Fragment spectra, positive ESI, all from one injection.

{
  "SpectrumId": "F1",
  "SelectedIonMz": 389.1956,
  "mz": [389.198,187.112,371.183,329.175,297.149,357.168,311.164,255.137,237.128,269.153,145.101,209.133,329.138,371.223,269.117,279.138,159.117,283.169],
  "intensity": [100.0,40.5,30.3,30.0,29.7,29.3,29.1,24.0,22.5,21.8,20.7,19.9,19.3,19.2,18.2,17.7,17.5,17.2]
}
[M+H]+ of C22H28O6, probably Quassin, COC1=CC(C)C2CC3OC(=O)CC4C(C)=C(OC)C(=O)C(C2(C)C1=O)C34C. RT 9.7 min.
Peak assignments: 389.198: precursor; 329.175: C20H25O4+ (C2H4O2 lost); 297.149: C19H21O3+ (C3H8O3 lost); 283.169: C19H23O2+ (C3H6O4 lost); 279.138: C19H19O2+ (C3H10O4 lost); 237.128: C17H17O+ (C5H12O5 lost); 209.133: C16H17+ (C6H12O6 lost); 187.112: C13H15O+; 159.117: C12H15+; 145.101: C11H13+
Possible structures for C22H28O6 [M+H]+ (probability): Quassin, COC1=CC(C)C2CC3OC(=O)CC4C(C)=C(OC)C(=O)C(C2(C)C1=O)C34C, p=77%; other, p=23%

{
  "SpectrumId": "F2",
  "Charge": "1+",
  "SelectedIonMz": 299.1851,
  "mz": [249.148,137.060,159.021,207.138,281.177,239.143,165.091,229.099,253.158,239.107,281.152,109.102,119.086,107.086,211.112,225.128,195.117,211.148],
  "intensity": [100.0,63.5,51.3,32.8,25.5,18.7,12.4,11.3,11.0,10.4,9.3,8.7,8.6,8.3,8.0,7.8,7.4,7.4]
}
Likely formula C16H26O5 ([M+H]+, ion C16H27O5+). RT 9.6 min.
Peak assignments: 249.148: C15H21O3+ (CH6O2 lost); 211.112: C15H15O+ (CH12O4 lost); 207.138: C13H19O2+ (C3H8O3 lost); 195.117: C15H15+ (CH12O5 lost); 165.091: C10H13O2+ (C6H14O3 lost); 137.060: C8H9O2+ (C8H18O3 lost); 119.086: C9H11+ (C7H16O5 lost); 109.102: C8H13+ (C8H14O5 lost); 107.086: C8H11+ (C8H16O5 lost)

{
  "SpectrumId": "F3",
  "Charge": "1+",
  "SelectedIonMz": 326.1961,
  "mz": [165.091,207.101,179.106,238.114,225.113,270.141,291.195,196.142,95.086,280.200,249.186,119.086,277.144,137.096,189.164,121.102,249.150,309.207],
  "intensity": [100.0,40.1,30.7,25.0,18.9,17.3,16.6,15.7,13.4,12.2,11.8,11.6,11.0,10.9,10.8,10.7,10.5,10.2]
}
Likely formula C17H24O5 ([M+NH4]+, ion C17H28NO5+). RT 9.8 min.
Peak assignments: 277.144: C16H21O4+ (CH7NO lost); 249.186: C16H25O2+ (CH3NO3 lost); 249.150: C15H21O3+ (C2H7NO2 lost); 225.113: C12H17O4+ (C5H11NO lost); 207.101: C12H15O3+ (C5H13NO2 lost); 189.164: C14H21+ (C3H7NO5 lost); 179.106: C11H15O2+ (C6H13NO3 lost); 165.091: C10H13O2+ (C7H15NO3 lost); 137.096: C9H13O+ (C8H15NO4 lost); 121.102: C9H13+; 119.086: C9H11+; 95.086: C7H11+

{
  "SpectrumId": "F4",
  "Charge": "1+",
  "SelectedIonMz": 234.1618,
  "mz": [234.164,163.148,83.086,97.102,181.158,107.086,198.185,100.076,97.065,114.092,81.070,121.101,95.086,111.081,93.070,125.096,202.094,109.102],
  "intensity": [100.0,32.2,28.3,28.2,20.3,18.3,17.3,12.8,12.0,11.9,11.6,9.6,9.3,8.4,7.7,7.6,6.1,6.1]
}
Best ion formula, uncertain: C12H25ClNO+. RT 9.8 min.
Peak assignments: 234.164: precursor; 198.185: C12H24NO+ (HCl lost); 125.096: C8H13O+ (C4H12ClN lost); 121.101: C9H13+ (C3H12ClNO lost); 114.092: C6H12NO+ (C6H13Cl lost); 111.081: C7H11O+ (C5H14ClN lost); 109.102: C8H13+ (C4H12ClNO lost); 107.086: C8H11+ (C4H14ClNO lost); 100.076: C5H10NO+ (C7H15Cl lost); 97.102: C7H13+ (C5H12ClNO lost); 97.065: C6H9O+ (C6H16ClN lost); 95.086: C7H11+ (C5H14ClNO lost); 93.070: C7H9+ (C5H16ClNO lost); 83.086: C6H11+ (C6H14ClNO lost); 81.070: C6H9+ (C6H16ClNO lost)

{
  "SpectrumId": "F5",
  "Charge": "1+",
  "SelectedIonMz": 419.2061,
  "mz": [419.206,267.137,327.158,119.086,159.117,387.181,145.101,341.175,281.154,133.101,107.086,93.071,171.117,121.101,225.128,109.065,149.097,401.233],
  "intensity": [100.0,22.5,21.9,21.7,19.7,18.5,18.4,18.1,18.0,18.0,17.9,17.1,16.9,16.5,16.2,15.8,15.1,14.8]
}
The ion is C23H31O7+. Class: Prenol lipids. RT 9.8 min.
Peak assignments: 419.206: precursor; 387.181: C22H27O6+ (CH4O lost); 341.175: C21H25O4+ (C2H6O3 lost); 281.154: C19H21O2+ (C4H10O5 lost); 225.128: C16H17O+ (C7H14O6 lost); 171.117: C13H15+; 159.117: C12H15+; 149.097: C10H13O+; 145.101: C11H13+; 133.101: C10H13+; 121.101: C9H13+; 119.086: C9H11+; 109.065: C7H9O+; 107.086: C8H11+; 93.071: C7H9+

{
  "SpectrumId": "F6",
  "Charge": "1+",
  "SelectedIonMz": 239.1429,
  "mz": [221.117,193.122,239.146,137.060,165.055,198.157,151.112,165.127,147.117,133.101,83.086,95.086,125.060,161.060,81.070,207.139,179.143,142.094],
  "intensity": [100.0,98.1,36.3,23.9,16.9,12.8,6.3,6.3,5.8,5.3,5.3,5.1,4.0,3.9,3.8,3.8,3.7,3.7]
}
Best ion formula, uncertain: C17H19O+. Possibly formed in the source. Much of the strong signal is not assigned to this ion. RT 9.9 min.

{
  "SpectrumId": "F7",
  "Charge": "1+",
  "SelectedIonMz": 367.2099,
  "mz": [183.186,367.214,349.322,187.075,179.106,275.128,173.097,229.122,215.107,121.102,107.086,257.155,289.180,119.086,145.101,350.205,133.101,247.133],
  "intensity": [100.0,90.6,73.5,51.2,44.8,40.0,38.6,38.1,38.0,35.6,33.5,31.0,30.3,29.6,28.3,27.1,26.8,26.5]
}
Best ion formula, uncertain: C20H31O6+. Another ion of the same compound would help confirm this. RT 9.6 min.
Peak assignments: 367.214: precursor; 289.180: C18H25O3+ (C2H6O3 lost); 257.155: C17H21O2+ (C3H10O4 lost); 247.133: C15H19O3+ (C5H12O3 lost); 187.075: C12H11O2+ (C8H20O4 lost); 179.106: C11H15O2+ (C9H16O4 lost); 173.097: C12H13O+ (C8H18O5 lost); 145.101: C11H13+; 133.101: C10H13+; 121.102: C9H13+; 119.086: C9H11+; 107.086: C8H11+

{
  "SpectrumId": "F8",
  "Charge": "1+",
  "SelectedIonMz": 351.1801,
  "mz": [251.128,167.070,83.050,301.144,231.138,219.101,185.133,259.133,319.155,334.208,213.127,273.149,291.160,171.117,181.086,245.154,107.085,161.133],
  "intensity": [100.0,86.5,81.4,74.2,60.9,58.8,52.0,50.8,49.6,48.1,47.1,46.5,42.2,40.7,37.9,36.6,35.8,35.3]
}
Neutral losses: CH4O to 319.155, C2H4O2 to 291.160, C6H12O6 to 171.117. Low-mass fragments fit 171.117 C13H15+, 161.133 C12H17+, 107.085 C8H11+, 83.050 C5H7O+. RT 9.5 min.

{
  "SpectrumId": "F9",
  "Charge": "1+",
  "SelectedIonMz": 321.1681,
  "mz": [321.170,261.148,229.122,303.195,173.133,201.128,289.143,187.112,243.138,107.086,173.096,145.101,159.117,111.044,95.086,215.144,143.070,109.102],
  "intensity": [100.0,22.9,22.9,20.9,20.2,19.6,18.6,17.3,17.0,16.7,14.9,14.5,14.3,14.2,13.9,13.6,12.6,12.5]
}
Best ion formula, uncertain: C18H25O5+. A better scan would help confirm this. RT 9.5 min.
Peak assignments: 321.170: precursor; 261.148: C16H21O3+ (C2H4O2 lost); 243.138: C16H19O2+ (C2H6O3 lost); 229.122: C15H17O2+ (C3H8O3 lost); 215.144: C15H19O+ (C3H6O4 lost); 201.128: C14H17O+ (C4H8O4 lost); 187.112: C13H15O+ (C5H10O4 lost); 173.133: C13H17+ (C5H8O5 lost); 173.096: C12H13O+ (C6H12O4 lost); 159.117: C12H15+ (C6H10O5 lost); 145.101: C11H13+ (C7H12O5 lost); 143.070: C7H11O3+ (C11H14O2 lost); 111.044: C6H7O2+; 109.102: C8H13+; 107.086: C8H11+; 95.086: C7H11+

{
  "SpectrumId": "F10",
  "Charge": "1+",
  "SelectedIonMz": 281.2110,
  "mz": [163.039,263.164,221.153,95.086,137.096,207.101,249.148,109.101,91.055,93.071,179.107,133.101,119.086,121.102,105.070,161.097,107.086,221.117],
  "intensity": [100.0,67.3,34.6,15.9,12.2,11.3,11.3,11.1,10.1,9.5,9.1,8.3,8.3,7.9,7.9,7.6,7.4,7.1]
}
Best ion formula, uncertain: C17H29O3+. Much of the strong signal is not assigned to this ion. RT 9.8 min.

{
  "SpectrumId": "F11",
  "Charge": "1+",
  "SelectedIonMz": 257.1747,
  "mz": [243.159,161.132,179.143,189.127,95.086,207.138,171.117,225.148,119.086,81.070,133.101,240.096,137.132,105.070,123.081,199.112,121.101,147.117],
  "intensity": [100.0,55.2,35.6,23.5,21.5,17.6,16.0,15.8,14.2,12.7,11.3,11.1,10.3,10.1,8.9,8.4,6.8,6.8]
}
Tentatively the lipid FA 13:2;O2 methyl ester (C14H24O4, [M+H]+). RT 9.6 min.
Peak assignments: 243.159: C13H23O4+ (CH2 lost); 225.148: C13H21O3+ (CH4O lost); 207.138: C13H19O2+ (CH6O2 lost); 189.127: C13H17O+ (CH8O3 lost); 179.143: C12H19O+ (C2H6O3 lost); 171.117: C13H15+ (CH10O4 lost); 161.132: C12H17+ (C2H8O4 lost); 147.117: C11H15+ (C3H10O4 lost); 137.132: C10H17+ (C4H8O4 lost); 133.101: C10H13+ (C4H12O4 lost); 123.081: C8H11O+ (C6H14O3 lost); 121.101: C9H13+ (C5H12O4 lost); 119.086: C9H11+ (C5H14O4 lost); 105.070: C8H9+ (C6H16O4 lost); 95.086: C7H11+ (C7H14O4 lost); 81.070: C6H9+ (C8H16O4 lost)

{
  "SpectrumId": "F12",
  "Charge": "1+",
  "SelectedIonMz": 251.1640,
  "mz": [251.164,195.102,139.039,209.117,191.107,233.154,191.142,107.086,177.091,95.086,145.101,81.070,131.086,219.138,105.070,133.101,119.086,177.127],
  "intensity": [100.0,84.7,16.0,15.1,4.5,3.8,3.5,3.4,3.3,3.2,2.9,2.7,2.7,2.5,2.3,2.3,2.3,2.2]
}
[M+H]+ of C15H22O3; best candidate, uncertain: 3,5-Di-Tert-Butyl-4-Hydroxybenzoic Acid, CC(C)(C)c1cc(C(=O)O)cc(C(C)(C)C)c1O. Class: Benzene and substituted derivatives. RT 9.7 min.
Peak assignments: 251.164: precursor; 233.154: C15H21O2+ (H2O lost); 209.117: C12H17O3+ (C3H6 lost); 195.102: C11H15O3+ (C4H8 lost); 191.107: C12H15O2+ (C3H8O lost); 139.039: C7H7O3+ (C8H16 lost); 107.086: C8H11+ (C7H12O3 lost)
Possible structures for C15H22O3 [M+H]+ (probability): 3,5-Di-Tert-Butyl-4-Hydroxybenzoic Acid, CC(C)(C)c1cc(C(=O)O)cc(C(C)(C)C)c1O, p=53%; other, p=47%

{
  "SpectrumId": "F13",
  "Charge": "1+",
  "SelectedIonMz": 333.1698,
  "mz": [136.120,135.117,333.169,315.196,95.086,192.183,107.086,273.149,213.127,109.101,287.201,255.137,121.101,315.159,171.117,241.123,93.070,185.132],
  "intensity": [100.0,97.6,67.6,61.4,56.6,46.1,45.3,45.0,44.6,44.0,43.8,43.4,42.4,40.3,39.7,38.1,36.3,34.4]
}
Best ion formula, uncertain: C19H25O5+. RT 9.6 min.
Peak assignments: 333.169: precursor; 315.159: C19H23O4+ (H2O lost); 273.149: C17H21O3+ (C2H4O2 lost); 241.123: C16H17O2+ (C3H8O3 lost); 213.127: C15H17O+ (C4H8O4 lost); 185.132: C14H17+ (C5H8O5 lost); 171.117: C13H15+ (C6H10O5 lost); 135.117: C10H15+ (C9H10O5 lost); 121.101: C9H13+; 109.101: C8H13+; 107.086: C8H11+; 95.086: C7H11+; 93.070: C7H9+

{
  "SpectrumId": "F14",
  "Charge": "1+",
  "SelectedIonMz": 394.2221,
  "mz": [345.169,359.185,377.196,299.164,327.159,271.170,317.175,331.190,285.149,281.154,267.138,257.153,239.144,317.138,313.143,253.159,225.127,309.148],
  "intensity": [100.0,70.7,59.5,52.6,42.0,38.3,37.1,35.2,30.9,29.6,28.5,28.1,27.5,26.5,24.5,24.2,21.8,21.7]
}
Likely formula C21H28O6 ([M+NH4]+, ion C21H32NO6+). RT 9.4 min.
Peak assignments: 377.196: C21H29O6+ (NH3 lost); 359.185: C21H27O5+ (H2O + NH3 lost); 331.190: C20H27O4+ (CH5NO2 lost); 317.175: C19H25O4+ (C2H7NO2 lost); 309.148: C20H21O3+ (CH11NO3 lost); 299.164: C19H23O3+ (C2H9NO3 lost); 285.149: C18H21O3+ (C3H11NO3 lost); 281.154: C19H21O2+ (C2H11NO4 lost); 271.170: C18H23O2+ (C3H9NO4 lost); 267.138: C18H19O2+ (C3H13NO4 lost); 257.153: C17H21O2+ (C4H11NO4 lost); 253.159: C18H21O+ (C3H11NO5 lost)

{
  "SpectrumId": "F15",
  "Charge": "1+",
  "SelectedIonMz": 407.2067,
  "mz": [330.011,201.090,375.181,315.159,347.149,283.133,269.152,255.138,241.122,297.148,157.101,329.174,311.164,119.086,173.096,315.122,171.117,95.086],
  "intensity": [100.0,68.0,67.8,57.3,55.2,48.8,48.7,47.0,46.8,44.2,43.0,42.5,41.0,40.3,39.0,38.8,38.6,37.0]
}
Likely formula C22H30O7 ([M+H]+, ion C22H31O7+). RT 9.4 min.
Peak assignments: 375.181: C21H27O6+ (CH4O lost); 315.159: C19H23O4+ (C3H8O3 lost); 311.164: C20H23O3+ (C2H8O4 lost); 255.138: C17H19O2+ (C5H12O5 lost); 241.122: C16H17O2+ (C6H14O5 lost); 173.096: C12H13O+; 171.117: C13H15+; 157.101: C12H13+; 119.086: C9H11+; 95.086: C7H11+

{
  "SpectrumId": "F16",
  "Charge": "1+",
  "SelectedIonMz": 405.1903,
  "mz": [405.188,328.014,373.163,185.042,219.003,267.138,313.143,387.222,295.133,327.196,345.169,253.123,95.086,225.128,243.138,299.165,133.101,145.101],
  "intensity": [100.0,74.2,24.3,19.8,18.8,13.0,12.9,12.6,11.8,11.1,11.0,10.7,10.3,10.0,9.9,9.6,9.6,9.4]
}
Best ion formula, uncertain: C22H29O7+. RT 9.5 min.
Peak assignments: 405.188: precursor; 327.196: C21H27O3+ (CH2O4 lost); 299.165: C19H23O3+ (C3H6O4 lost); 267.138: C18H19O2+ (C4H10O5 lost); 253.123: C17H17O2+ (C5H12O5 lost); 243.138: C16H19O2+ (C6H10O5 lost); 225.128: C16H17O+ (C6H12O6 lost); 145.101: C11H13+; 133.101: C10H13+; 95.086: C7H11+

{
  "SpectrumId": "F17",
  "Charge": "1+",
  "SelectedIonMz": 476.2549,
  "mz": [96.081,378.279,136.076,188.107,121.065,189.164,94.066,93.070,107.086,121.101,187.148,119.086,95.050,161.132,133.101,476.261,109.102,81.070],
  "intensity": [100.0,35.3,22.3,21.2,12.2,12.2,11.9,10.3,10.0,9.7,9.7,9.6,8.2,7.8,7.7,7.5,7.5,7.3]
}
Neutral losses: H3PO4 to 378.279. Low-mass fragments fit 136.076 C8H10NO+, 133.101 C10H13+, 121.101 C9H13+, 121.065 C8H9O+, 119.086 C9H11+, 109.102 C8H13+, 107.086 C8H11+, 96.081 C6H10N+, 95.050 C6H7O+, 94.066 C6H8N+, 93.070 C7H9+, 81.070 C6H9+. Possible markers: 136.076 (tyrosine immonium). RT 9.5 min.

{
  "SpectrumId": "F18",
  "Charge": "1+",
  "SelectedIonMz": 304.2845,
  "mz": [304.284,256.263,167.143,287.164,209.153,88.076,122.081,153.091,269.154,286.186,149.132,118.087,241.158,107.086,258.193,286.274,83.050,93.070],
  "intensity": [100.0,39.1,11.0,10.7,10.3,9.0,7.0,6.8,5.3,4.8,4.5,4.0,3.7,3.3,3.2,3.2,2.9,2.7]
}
Best ion formula, uncertain: C17H38NO3+. RT 9.4 min.
Peak assignments: 304.284: precursor; 286.274: C17H36NO2+ (H2O lost); 256.263: C16H34NO+ (CH4O2 lost); 167.143: C11H19O+ (C6H19NO2 lost); 149.132: C11H17+ (C6H21NO3 lost); 122.081: C4H12NO3+ (C13H26 lost); 118.087: C5H12NO2+ (C12H26O lost); 107.086: C8H11+ (C9H27NO3 lost); 93.070: C7H9+; 88.076: C4H10NO+; 83.050: C5H7O+

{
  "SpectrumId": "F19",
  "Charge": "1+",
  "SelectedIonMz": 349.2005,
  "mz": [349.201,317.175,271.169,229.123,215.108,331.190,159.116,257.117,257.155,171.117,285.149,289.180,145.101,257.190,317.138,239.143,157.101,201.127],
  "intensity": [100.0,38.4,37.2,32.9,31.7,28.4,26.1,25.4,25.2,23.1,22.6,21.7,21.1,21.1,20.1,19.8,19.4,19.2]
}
Likely formula C20H28O5 ([M+H]+, ion C20H29O5+). RT 9.9 min.
Peak assignments: 349.201: precursor; 317.175: C19H25O4+ (CH4O lost); 289.180: C18H25O3+ (C2H4O2 lost); 285.149: C18H21O3+ (C2H8O2 lost); 271.169: C18H23O2+ (C2H6O3 lost); 257.190: C18H25O+ (C2H4O4 lost); 257.155: C17H21O2+ (C3H8O3 lost); 239.143: C17H19O+ (C3H10O4 lost); 229.123: C15H17O2+ (C5H12O3 lost); 215.108: C14H15O2+ (C6H14O3 lost); 201.127: C14H17O+ (C6H12O4 lost); 171.117: C13H15+ (C7H14O5 lost); 159.116: C12H15+ (C8H14O5 lost); 157.101: C12H13+ (C8H16O5 lost); 145.101: C11H13+
Possible structures for C20H28O5 [M+H]+ (probability): Gibberellin A53, C=C1CC23CC1(O)CCC2C1(C)CCCC(C)(C(=O)O)C1C3C(=O)O, p=6%; Gibberellin A14, C=C1CC23CC1CCC2C1(C)CCC(O)C(C)(C(=O)O)C1C3C(=O)O, p=5%; other, p=89%

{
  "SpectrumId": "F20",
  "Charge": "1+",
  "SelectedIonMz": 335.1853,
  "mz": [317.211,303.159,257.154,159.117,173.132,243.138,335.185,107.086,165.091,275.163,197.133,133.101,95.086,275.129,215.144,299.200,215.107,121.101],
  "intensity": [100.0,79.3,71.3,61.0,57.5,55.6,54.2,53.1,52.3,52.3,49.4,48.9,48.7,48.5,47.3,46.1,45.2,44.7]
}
The ion is C19H27O5+. RT 9.7 min.
Peak assignments: 335.185: precursor; 303.159: C18H23O4+ (CH4O lost); 275.129: C16H19O4+ (C3H8O lost); 257.154: C17H21O2+ (C2H6O3 lost); 243.138: C16H19O2+ (C3H8O3 lost); 215.144: C15H19O+ (C4H8O4 lost); 215.107: C14H15O2+ (C5H12O3 lost); 197.133: C15H17+ (C4H10O5 lost); 173.132: C13H17+ (C6H10O5 lost); 165.091: C10H13O2+ (C9H14O3 lost); 159.117: C12H15+ (C7H12O5 lost); 133.101: C10H13+; 121.101: C9H13+; 107.086: C8H11+; 95.086: C7H11+

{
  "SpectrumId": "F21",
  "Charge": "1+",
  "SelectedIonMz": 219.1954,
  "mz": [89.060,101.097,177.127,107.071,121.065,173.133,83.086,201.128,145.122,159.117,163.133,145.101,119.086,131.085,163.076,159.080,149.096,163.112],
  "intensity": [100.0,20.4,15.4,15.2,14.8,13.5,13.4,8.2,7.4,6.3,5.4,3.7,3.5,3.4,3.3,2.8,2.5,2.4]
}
[M+H]+ of C12H26O3; a weak lead is 1-[2-(2-butoxyethoxy)ethoxy]butane, CCCCOCCOCCOCCCC or something close to it. Class: Organooxygen compounds. RT 9.9 min.
Peak assignments: 163.133: C8H19O3+ (C4H8 lost); 145.122: C8H17O2+ (C4H10O lost); 107.071: C4H11O3+ (C8H16 lost); 101.097: C6H13O+ (C6H14O2 lost); 83.086: C6H11+ (C6H16O3 lost)

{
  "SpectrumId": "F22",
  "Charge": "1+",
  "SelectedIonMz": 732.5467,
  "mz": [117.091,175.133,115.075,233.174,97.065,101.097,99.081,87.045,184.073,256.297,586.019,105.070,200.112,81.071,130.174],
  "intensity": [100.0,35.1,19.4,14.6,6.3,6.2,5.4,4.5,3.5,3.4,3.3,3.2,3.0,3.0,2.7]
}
[M+NH4]+ of C36H74O13, probably PPG (12), CC(O)COC(C)COC(C)COC(C)COC(C)COC(C)COC(C)COC(C)COC(C)COC(C)COC(C)COC(C)CO. Class: Organooxygen compounds. RT 9.9 min.
Peak assignments: 175.133: C9H19O3+; 117.091: C6H13O2+; 115.075: C6H11O2+; 101.097: C6H13O+; 99.081: C6H11O+; 97.065: C6H9O+; 87.045: C4H7O2+
Possible structures for C36H74O13 [M+NH4]+ (probability): PPG (12), CC(O)COC(C)COC(C)COC(C)COC(C)COC(C)COC(C)COC(C)COC(C)COC(C)COC(C)COC(C)CO, p=89%; other, p=11%

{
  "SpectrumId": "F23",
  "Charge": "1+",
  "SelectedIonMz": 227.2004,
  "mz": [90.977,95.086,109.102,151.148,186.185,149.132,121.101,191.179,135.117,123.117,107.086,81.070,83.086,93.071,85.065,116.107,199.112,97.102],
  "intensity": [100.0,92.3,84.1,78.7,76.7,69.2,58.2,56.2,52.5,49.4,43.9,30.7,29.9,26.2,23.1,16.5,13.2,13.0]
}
Likely formula C14H26O2 ([M+H]+, ion C14H27O2+). RT 9.7 min.
Peak assignments: 191.179: C14H23+ (2 H2O lost); 151.148: C11H19+ (C3H8O2 lost); 149.132: C11H17+ (C3H10O2 lost); 123.117: C9H15+ (C5H12O2 lost); 121.101: C9H13+ (C5H14O2 lost); 109.102: C8H13+ (C6H14O2 lost); 107.086: C8H11+ (C6H16O2 lost); 97.102: C7H13+ (C7H14O2 lost); 95.086: C7H11+ (C7H16O2 lost); 93.071: C7H9+ (C7H18O2 lost); 85.065: C5H9O+ (C9H18O lost); 83.086: C6H11+ (C8H16O2 lost); 81.070: C6H9+ (C8H18O2 lost)

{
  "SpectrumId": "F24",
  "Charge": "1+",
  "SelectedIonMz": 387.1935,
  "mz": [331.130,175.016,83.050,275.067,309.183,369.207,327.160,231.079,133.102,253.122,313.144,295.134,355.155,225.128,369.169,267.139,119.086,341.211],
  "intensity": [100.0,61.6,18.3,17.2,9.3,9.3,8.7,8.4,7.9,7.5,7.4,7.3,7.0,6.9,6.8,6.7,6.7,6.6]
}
Best ion formula, uncertain: C21H32KO4+. A better scan would help confirm this. RT 9.6 min.

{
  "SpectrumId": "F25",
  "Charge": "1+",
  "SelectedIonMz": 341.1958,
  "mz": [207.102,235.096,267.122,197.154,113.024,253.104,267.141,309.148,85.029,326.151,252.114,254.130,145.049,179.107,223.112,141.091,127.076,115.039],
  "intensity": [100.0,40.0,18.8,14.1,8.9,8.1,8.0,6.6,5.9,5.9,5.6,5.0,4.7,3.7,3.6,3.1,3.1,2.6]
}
Likely formula C18H28O6 ([M+H]+, ion C18H29O6+). RT 9.9 min.
Peak assignments: 207.102: C12H15O3+ (C6H14O3 lost); 197.154: C12H21O2+ (C6H8O4 lost); 145.049: C6H9O4+ (C12H20O2 lost); 113.024: C5H5O3+; 85.029: C4H5O2+

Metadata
Source given for the study: environmental samples
Instrument: Q Exactive
Sample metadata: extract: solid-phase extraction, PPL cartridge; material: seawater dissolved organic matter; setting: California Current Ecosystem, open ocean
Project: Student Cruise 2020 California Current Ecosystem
